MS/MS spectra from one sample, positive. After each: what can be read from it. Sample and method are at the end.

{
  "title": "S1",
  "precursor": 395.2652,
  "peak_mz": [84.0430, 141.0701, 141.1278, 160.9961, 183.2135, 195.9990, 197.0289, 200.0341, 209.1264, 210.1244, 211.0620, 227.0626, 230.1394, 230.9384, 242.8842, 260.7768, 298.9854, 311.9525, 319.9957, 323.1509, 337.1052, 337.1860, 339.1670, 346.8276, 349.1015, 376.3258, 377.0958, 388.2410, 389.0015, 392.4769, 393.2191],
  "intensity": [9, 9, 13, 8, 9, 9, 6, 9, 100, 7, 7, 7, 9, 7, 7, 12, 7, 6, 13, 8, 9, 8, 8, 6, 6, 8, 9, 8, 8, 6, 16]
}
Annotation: Best ion formula, uncertain: C20H35N4O4+. Retention 0.8 min.

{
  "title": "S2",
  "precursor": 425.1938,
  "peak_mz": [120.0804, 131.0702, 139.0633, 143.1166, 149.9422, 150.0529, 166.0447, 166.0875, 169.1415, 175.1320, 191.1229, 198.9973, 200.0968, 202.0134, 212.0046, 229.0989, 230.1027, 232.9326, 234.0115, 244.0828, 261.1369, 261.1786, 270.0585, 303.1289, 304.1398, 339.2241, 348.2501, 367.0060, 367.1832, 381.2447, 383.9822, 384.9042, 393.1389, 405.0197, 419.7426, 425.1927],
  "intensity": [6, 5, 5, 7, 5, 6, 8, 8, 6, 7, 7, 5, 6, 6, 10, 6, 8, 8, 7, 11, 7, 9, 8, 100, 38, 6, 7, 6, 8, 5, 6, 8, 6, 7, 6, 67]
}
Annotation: Formula: undetermined. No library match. Retention 2.9 min.

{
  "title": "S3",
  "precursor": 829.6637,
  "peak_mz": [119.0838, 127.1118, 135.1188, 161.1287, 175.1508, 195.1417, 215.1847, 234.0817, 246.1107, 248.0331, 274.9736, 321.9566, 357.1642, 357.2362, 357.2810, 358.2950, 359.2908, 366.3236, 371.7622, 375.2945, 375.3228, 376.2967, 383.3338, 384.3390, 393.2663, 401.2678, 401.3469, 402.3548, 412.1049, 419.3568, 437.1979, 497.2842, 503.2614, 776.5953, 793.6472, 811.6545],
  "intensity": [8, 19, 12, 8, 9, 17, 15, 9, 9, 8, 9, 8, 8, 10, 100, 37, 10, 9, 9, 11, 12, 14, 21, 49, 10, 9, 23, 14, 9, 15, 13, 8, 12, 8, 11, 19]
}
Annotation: Precursor loses H2O to 811.6545. Formula: undetermined. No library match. Retention 5.3 min.

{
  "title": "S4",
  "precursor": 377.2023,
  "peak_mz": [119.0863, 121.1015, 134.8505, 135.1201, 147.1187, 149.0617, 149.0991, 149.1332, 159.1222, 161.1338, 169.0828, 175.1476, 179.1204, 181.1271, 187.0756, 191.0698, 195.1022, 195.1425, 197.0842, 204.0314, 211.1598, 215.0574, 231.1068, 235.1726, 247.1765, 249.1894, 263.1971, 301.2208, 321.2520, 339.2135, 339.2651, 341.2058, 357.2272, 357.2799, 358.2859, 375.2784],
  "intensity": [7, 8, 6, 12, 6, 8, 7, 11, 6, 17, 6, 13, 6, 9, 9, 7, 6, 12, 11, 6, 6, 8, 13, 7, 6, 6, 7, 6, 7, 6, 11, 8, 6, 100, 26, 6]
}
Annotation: By mass alone: 161.1338 C12H17+, 149.1332 C11H17+, 121.1015 C9H13+, 119.0863 C9H11+. Formula: undetermined. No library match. Retention 5.3 min.

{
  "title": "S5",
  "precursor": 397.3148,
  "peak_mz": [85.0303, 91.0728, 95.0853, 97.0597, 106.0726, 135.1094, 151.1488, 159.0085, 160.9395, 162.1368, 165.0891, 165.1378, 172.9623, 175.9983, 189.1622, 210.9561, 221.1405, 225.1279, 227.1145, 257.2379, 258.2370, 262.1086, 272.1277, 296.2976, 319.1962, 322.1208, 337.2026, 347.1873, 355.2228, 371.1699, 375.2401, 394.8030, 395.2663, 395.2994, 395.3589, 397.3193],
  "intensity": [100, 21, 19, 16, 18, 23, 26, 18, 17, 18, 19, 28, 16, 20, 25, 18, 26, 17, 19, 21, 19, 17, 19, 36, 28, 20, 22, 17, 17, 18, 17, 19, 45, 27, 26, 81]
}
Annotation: By mass alone: 151.1488 C11H19+, 95.0853 C7H11+. Formula: undetermined. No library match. Retention 6.1 min.

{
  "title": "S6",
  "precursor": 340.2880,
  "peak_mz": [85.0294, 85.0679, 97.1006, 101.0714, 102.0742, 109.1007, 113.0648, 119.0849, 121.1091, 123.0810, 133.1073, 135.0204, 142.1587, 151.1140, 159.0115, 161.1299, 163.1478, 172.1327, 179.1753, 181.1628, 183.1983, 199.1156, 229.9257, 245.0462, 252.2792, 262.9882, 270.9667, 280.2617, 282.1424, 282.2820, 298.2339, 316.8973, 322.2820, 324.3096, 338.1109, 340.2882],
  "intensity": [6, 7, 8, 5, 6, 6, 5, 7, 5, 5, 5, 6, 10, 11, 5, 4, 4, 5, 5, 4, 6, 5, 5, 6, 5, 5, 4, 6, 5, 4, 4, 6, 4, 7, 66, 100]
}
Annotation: By mass alone: 101.0714 C4H9N2O+, 97.1006 C7H13+, 85.0294 C4H5O2+. Formula: undetermined. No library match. Retention 6.5 min.

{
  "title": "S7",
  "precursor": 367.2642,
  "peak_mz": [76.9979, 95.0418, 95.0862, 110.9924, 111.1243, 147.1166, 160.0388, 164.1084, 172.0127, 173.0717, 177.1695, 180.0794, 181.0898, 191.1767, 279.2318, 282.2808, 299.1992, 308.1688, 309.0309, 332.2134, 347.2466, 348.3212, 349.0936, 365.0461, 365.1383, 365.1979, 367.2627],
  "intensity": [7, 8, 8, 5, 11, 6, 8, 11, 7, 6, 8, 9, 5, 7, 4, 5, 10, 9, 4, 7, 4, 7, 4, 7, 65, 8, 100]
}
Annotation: By mass alone: 164.1084 C10H14NO+, 147.1166 C11H15+, 95.0862 C7H11+. Formula: undetermined. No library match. Retention 7.0 min.

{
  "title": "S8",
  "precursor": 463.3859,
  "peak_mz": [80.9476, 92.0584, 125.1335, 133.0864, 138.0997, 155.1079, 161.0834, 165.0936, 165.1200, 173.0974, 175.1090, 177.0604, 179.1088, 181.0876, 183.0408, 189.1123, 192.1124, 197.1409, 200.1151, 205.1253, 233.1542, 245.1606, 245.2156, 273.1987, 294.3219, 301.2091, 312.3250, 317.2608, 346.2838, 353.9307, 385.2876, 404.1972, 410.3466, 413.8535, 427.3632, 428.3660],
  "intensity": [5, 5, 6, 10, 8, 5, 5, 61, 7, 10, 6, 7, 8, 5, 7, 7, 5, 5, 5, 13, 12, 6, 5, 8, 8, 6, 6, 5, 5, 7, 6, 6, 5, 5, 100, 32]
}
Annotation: Precursor loses 2 H2O to 427.3632. By mass alone: 155.1079 C9H15O2+, 125.1335 C9H17+. Formula: undetermined. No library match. Retention 7.3 min.

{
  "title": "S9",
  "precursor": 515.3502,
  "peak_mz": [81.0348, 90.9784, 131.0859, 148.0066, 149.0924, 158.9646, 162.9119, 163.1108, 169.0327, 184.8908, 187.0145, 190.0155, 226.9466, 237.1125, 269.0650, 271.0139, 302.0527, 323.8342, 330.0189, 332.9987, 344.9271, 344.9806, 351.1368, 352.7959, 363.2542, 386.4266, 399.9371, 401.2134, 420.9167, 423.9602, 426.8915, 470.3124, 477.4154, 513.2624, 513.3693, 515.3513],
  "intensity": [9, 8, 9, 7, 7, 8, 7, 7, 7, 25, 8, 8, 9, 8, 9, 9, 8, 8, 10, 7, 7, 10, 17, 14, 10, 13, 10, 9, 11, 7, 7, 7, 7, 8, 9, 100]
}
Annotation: By mass alone: 131.0859 C10H11+, 81.0348 C5H5O+. Formula: undetermined. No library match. Retention 8.9 min.

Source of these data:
Organism: Homo sapiens
Mass spectrometer: impact
Preparation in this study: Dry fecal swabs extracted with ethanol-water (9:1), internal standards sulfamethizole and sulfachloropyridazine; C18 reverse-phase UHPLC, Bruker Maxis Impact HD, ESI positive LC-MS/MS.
Extract: ethanol-water (9:1)
Method: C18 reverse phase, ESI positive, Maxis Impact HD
Time: day 12
Material: feces
Clinical group: healthy
Dataset: Malawi Legume Study
MassIVE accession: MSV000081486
